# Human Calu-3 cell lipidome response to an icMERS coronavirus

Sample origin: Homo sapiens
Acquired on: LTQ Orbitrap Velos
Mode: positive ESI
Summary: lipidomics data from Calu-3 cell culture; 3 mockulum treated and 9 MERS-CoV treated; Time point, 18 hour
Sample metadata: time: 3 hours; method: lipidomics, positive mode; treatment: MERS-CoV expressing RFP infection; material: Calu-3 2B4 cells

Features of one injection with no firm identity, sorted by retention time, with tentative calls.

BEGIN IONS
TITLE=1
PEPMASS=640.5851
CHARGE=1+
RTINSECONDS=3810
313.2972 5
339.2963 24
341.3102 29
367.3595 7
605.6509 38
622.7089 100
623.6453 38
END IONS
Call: Tentative composition C39H78NO5+. A better scan would help confirm this. Much of the strong signal is not assigned to this ion.

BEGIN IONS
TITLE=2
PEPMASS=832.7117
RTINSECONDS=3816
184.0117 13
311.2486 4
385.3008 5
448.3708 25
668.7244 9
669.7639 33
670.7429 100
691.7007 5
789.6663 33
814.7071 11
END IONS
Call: Tentative composition C48H96NO9+. What was isolated is the M+2 isotope of that ion.

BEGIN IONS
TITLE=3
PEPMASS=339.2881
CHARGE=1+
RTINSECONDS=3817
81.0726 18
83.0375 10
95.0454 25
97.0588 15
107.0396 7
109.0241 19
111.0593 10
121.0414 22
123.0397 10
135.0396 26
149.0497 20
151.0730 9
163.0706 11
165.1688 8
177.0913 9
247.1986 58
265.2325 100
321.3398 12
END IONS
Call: Tentative composition C21H39O3+. A better scan would help confirm this. Much of the strong signal is not assigned to this ion.

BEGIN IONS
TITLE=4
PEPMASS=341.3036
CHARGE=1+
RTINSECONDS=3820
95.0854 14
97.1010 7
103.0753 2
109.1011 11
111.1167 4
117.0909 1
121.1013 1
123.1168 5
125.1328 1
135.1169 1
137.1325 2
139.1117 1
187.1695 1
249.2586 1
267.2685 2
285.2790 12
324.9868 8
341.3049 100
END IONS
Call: Tentatively the lipid MG 18:0 (C21H42O4, [M+H-H2O]+).
Fragment ions: 95.0854: C7H11+; 97.1010: C7H13+; 103.0753: C5H11O2+; 109.1011: C8H13+; 111.1167: C8H15+; 117.0909: C6H13O2+; 121.1013: C9H13+; 123.1168: C9H15+; 125.1328: C9H17+; 135.1169: C10H15+; 137.1325: C10H17+; 139.1117: C9H15O+; 187.1695: C11H23O2+ loss of C10H18O; 249.2586: C18H33+ loss of C3H8O3; 267.2685: C18H35O+ loss of C3H6O2; 285.2790: C18H37O2+ loss of C3H4O; 341.3049: precursor

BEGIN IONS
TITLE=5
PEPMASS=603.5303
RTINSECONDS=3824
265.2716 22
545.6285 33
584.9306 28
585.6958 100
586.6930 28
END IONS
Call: Likely inorganic or metal-containing ion.

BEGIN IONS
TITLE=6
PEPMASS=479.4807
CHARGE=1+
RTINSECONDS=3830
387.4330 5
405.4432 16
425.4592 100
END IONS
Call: Tentative composition C32H63O2+. A better scan would help confirm this. Much of the strong signal is not assigned to this ion.

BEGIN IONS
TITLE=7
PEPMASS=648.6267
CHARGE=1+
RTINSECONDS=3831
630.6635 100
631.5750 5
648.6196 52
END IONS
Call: Likely inorganic or metal-containing ion.

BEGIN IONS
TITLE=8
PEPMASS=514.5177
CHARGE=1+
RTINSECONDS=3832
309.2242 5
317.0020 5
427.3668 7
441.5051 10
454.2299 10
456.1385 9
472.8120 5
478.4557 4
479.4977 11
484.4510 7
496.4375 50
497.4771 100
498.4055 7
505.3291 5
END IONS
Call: Tentative composition C32H68NO3+. A better scan would help confirm this.

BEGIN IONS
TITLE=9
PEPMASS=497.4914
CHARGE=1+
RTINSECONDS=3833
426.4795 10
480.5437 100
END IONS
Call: Tentative composition C32H65O3+. A better scan would help confirm this. Much of the strong signal is not assigned to this ion.

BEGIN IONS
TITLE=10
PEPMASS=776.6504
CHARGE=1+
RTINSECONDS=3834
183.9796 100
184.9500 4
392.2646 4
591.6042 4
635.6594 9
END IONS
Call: Tentative composition C44H91NO7P+. A better scan would help confirm this.

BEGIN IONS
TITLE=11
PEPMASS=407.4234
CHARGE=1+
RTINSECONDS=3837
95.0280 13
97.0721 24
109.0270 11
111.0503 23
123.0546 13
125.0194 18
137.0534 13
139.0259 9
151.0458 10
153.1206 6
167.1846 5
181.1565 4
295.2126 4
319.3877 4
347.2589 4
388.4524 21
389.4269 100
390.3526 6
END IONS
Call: Composition C28H55O+; not identified further. A better scan would help confirm this. Much of the strong signal is not assigned to this ion.

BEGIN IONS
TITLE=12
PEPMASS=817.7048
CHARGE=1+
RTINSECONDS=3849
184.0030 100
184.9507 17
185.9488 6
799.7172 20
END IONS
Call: Tentative composition C47H96N2O6P+. What was isolated is the M+2 isotope of that ion.

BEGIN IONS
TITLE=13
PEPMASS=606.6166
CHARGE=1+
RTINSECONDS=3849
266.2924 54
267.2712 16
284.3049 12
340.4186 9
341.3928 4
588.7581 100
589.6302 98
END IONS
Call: Composition C40H80NO2+; not identified further. A better scan would help confirm this. Much of the strong signal is not assigned to this ion.

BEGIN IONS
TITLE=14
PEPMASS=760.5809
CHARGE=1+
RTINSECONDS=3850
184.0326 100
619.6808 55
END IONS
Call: Tentative composition C42H83NO8P+. A better scan would help confirm this.

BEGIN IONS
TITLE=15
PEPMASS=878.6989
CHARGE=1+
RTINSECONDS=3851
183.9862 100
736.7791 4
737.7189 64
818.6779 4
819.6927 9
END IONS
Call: Tentative composition C52H97NO7P+. Another ion of the same compound would help confirm this.

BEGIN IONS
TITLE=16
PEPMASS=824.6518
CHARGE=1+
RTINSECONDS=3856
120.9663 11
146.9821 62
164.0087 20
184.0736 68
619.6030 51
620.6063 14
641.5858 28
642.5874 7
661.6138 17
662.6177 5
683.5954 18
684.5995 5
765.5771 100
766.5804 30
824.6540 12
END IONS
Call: Tentatively the lipid PC O-38:1 (C46H92NO7P, [M+Na]+).
Fragment ions: 146.9821: C2H5NaO4P+; 164.0087: C2H8NNaO4P+; 765.5771: C43H83NaO7P+ loss of C3H9N; 824.6540: precursor

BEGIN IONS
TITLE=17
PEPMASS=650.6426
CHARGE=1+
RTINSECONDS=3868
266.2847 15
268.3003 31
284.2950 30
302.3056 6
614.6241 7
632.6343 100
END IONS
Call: Tentatively the lipid Cer 42:1;O2 (C42H83NO3, [M+H]+).
Fragment ions: 266.2847: C18H36N+; 268.3003: C18H38N+; 284.2950: C18H38NO+; 302.3056: C18H40NO2+; 614.6241: C42H80NO+ loss of 2 H2O; 632.6343: C42H82NO2+ loss of H2O

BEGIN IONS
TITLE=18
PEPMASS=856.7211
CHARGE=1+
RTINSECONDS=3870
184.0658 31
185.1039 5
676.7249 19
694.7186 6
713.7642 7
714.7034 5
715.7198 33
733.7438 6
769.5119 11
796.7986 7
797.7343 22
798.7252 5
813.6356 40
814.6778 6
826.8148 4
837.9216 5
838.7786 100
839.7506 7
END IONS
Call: Tentative composition C50H98NO9+. A better scan would help confirm this. Much of the strong signal is not assigned to this ion.

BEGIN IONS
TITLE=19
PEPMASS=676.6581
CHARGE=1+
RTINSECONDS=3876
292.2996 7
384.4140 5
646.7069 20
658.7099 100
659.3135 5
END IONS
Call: Likely inorganic or metal-containing ion. A better scan would help confirm this.

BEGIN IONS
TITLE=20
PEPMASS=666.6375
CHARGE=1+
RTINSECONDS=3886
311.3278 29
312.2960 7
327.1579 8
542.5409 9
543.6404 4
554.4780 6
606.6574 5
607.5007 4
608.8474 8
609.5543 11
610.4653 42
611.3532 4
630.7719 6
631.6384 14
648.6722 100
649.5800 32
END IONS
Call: Tentative composition C42H84NO4+. Much of the strong signal is not assigned to this ion.

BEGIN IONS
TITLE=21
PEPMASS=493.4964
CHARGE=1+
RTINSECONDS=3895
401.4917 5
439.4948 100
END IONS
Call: Tentative composition C33H65O2+. A better scan would help confirm this. Much of the strong signal is not assigned to this ion.

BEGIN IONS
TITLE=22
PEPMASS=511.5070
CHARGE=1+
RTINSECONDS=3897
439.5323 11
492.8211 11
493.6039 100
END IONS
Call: Composition C33H67O3+; not identified further. A better scan would help confirm this.

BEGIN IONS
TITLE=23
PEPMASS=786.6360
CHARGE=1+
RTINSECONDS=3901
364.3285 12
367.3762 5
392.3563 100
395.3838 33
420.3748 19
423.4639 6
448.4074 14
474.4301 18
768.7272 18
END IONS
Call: Tentatively the lipid PE O-40:2 (C45H88NO7P, [M+H]+). A better scan would help confirm this.
Fragment ions: 474.4301: C31H56NO2+

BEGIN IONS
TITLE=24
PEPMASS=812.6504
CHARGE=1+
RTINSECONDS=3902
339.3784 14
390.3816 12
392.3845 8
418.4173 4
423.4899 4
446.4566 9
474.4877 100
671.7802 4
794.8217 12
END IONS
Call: Composition C47H91NO7P+; not identified further. A better scan would help confirm this.

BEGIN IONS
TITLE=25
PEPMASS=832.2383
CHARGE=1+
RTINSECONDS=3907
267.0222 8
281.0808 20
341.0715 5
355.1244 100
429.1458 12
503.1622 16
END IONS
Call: Likely siloxane background ion. A better scan would help confirm this.
